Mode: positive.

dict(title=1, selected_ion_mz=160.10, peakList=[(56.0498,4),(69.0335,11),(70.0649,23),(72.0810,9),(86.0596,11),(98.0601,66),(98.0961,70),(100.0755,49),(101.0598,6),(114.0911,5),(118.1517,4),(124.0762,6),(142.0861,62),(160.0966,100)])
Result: Unknown. RT 6.7 min.

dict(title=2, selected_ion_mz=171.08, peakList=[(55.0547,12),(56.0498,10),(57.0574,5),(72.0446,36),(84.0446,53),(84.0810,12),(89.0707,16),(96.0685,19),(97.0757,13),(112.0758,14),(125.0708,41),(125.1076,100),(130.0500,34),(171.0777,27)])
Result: By mass alone: 55.0547 C4H7+. RT 6.8 min.

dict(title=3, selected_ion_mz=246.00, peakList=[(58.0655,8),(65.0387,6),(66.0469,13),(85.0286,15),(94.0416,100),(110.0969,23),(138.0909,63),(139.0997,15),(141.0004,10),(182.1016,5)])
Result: No annotation. RT 6.8 min.

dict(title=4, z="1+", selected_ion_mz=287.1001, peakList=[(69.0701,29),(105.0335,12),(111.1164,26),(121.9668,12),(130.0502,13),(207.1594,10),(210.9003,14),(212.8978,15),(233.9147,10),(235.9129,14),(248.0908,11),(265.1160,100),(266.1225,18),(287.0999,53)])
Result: By mass alone: 130.0502 C5H8NO3+, 69.0701 C5H9+. RT 6.8 min.

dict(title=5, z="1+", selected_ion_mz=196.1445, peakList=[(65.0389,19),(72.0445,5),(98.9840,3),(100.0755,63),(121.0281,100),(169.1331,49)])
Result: By mass alone: 169.1331 C9H17N2O+, 100.0755 C5H10NO+, 65.0389 C5H5+. RT 6.8 min.

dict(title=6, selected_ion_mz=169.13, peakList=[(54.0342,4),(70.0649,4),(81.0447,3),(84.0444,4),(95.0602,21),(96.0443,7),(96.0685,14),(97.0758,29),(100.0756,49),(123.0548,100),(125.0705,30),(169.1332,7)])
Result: By mass alone: 97.0758 C5H9N2+. RT 6.8 min.

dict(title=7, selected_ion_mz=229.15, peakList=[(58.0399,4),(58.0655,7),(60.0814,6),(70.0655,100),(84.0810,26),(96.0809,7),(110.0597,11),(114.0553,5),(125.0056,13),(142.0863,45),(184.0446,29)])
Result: By mass alone: 96.0809 C6H10N+, 84.0810 C5H10N+, 70.0655 C4H8N+. Possible markers: 84.0810 (lysine or pipecolate immonium), 70.0655 (proline immonium). RT 6.8 min.

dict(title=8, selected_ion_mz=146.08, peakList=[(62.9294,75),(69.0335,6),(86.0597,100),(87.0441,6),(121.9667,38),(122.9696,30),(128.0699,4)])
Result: By mass alone: 87.0441 C4H7O2+, 86.0597 C4H8NO+, 69.0335 C4H5O+. RT 6.8 min.

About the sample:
Sample origin: Homo sapiens
MS platform: Q Exactive
Sample: smoking: ExSmoker; method: pHILIC, Q Exactive, positive mode MS/MS; extract: chloroform/methanol/water (1:3:1); clinical group: resistant hypertension patients; material: urine
Dataset: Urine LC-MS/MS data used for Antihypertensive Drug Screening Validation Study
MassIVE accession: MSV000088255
